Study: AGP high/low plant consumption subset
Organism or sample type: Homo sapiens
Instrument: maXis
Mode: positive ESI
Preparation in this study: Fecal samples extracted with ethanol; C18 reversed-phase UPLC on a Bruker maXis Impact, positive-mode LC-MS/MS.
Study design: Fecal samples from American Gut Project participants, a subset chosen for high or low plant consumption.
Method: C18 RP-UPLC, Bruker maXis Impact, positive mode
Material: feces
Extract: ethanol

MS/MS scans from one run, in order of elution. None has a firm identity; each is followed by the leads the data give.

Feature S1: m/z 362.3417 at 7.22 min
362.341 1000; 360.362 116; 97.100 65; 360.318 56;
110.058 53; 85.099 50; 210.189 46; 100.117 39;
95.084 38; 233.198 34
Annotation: Tentative composition C24H44NO+.

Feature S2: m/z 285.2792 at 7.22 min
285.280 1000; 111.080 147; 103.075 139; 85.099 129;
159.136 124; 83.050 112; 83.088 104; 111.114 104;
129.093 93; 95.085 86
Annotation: Main product ions: 111.080 C7H11O+, 103.075 C5H11O2+. The ion is C18H37O2+.

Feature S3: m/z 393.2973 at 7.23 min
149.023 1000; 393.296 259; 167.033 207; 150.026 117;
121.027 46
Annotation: Likely formula C22H42O4 ([M+Na]+, ion C22H42NaO4+).
